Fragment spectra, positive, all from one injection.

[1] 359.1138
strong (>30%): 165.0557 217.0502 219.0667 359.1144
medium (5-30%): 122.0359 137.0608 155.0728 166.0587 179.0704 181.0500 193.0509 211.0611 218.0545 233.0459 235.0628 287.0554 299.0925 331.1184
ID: Ion C19H19O7+, likely [M+H]+ of C19H18O7; structure open. Confidence 0.81. RT = 256 s.
Peak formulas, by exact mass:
- 137.0608 C8H9O2+
- 155.0728 C8H11O3+
- 165.0557 C9H9O3+
- 179.0704 C10H11O3+
- 181.0500 C9H9O4+
- 193.0509 C10H9O4+
- 211.0611 C10H11O5+
- 217.0502 C12H9O4+
- 219.0667 C12H11O4+
- 233.0459 C12H9O5+
- 235.0628 C12H11O5+
- 287.0554 C15H11O6+ (C4H8O lost)
- 299.0925 C17H15O5+ (C2H4O2 lost)
- 331.1184 C18H19O6+ (CO lost)
- 359.1144 precursor
Possible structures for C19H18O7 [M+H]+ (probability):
- Methoxyvermistatin, CC=Cc1occ(C2OC(=O)c3cc(OC)cc(OC)c32)c(=O)c1OC (28%)
- none of these (72%)

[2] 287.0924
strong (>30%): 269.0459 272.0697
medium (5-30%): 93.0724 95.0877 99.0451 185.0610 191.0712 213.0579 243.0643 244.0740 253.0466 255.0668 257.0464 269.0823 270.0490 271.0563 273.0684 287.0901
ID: Ion C16H15O5+, likely [M+H]+ of C16H14O5; structure open. Confidence 0.82. RT = 225 s.
Peak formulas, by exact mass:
- 93.0724 C7H9+
- 99.0451 C5H7O2+
- 185.0610 C12H9O2+
- 191.0712 C11H11O3+ (C5H4O2 lost)
- 213.0579 C13H9O3+ (C3H6O2 lost)
- 243.0643 C14H11O4+ (C2H4O lost)
- 255.0668 C15H11O4+ (CH4O lost)
- 257.0464 C14H9O5+ (C2H6 lost)
- 269.0823 C16H13O4+ (H2O lost)
- 287.0901 precursor

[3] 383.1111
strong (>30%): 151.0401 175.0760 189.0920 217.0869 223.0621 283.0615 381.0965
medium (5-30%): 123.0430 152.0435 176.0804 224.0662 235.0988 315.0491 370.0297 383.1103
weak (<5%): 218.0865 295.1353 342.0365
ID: Tentative formulas, best first: C19H20NaO7+ 0.44. Neutral losses: C5H8 to 315.0491. RT = 246 s

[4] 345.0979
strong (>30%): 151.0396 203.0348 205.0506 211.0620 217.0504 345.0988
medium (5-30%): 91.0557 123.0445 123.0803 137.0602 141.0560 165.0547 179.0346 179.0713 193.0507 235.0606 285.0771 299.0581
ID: Ion C18H17O7+, likely [M+H]+ of C18H16O7; structure open. Confidence 0.85. RT = 229 s.
Peak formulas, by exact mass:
- 91.0557 C7H7+
- 123.0803 C8H11O+
- 137.0602 C8H9O2+
- 141.0560 C7H9O3+
- 151.0396 C8H7O3+
- 165.0547 C9H9O3+
- 179.0346 C9H7O4+
- 179.0713 C10H11O3+
- 193.0507 C10H9O4+
- 203.0348 C11H7O4+
- 205.0506 C11H9O4+
- 211.0620 C10H11O5+
- 217.0504 C12H9O4+
- 235.0606 C12H11O5+
- 285.0771 C16H13O5+ (C2H4O2 lost)
- 299.0581 C16H11O6+ (C2H6O lost)
- 345.0988 precursor

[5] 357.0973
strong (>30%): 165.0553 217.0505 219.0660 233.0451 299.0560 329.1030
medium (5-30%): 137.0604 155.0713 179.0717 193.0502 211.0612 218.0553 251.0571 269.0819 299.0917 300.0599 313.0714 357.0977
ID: Ion C19H17O7+, likely [M+H]+ of C19H16O7; structure open. Confidence 0.80. RT = 253 s.
Peak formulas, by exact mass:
- 137.0604 C8H9O2+
- 155.0713 C8H11O3+
- 165.0553 C9H9O3+
- 179.0717 C10H11O3+
- 193.0502 C10H9O4+
- 211.0612 C10H11O5+
- 217.0505 C12H9O4+
- 219.0660 C12H11O4+
- 233.0451 C12H9O5+
- 251.0571 C12H11O6+
- 269.0819 C16H13O4+ (C3H4O3 lost)
- 299.0560 C16H11O6+ (C3H6O lost)
- 299.0917 C17H15O5+ (C2H2O2 lost)
- 313.0714 C17H13O6+ (C2H4O lost)
- 329.1030 C18H17O6+ (CO lost)
- 357.0977 precursor

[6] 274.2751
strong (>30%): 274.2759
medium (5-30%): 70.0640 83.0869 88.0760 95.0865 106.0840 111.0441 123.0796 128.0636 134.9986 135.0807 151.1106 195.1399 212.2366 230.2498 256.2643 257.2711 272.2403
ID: Tentative composition C16H36NO2+. RT = 245 s

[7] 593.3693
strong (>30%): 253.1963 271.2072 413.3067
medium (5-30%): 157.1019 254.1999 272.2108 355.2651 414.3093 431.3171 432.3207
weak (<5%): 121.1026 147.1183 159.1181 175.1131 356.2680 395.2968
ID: [M+H]+ of C33H52O9; a weak lead is CC1C2C(CC3C4CC=C5CC(O)CCC5(C)C4CCC32C)OC12CCC(C)(COC1OC(CO)C(O)C(O)C1O)O2 or something close to it. Confidence 0.50. RT = 249 s.
Peak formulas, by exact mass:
- 157.1019 C12H13+
- 253.1963 C19H25+
- 271.2072 C19H27O+
- 355.2651 C24H35O2+
- 413.3067 C27H41O3+
- 431.3171 C27H43O4+

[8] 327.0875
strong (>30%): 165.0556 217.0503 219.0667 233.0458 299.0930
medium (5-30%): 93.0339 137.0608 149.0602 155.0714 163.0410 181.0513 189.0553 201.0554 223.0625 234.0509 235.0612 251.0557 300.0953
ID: Tentative composition C18H15O6+. This ion alone may not settle the call. Confidence 0.62. RT = 239 s.
Peak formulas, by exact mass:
- 93.0339 C6H5O+
- 137.0608 C8H9O2+
- 149.0602 C9H9O2+
- 163.0410 C9H7O3+
- 165.0556 C9H9O3+
- 181.0513 C9H9O4+
- 189.0553 C11H9O3+
- 201.0554 C12H9O3+
- 217.0503 C12H9O4+
- 219.0667 C12H11O4+
- 223.0625 C11H11O5+
- 233.0458 C12H9O5+ (C6H6O lost)
- 235.0612 C12H11O5+ (C6H4O lost)
- 251.0557 C12H11O6+ (C6H4 lost)
- 299.0930 C17H15O5+ (CO lost)

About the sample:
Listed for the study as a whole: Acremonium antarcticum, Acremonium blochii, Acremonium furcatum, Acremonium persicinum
MS platform: impact HD
Preparation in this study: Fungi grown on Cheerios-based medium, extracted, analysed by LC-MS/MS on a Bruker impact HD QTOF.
Method: LC-MS/MS, Bruker impact HD
Medium: Cheerios-based medium
Project: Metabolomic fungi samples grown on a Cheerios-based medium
Keywords: Metabolomic, fungi, Microbes, Cheerios
Repository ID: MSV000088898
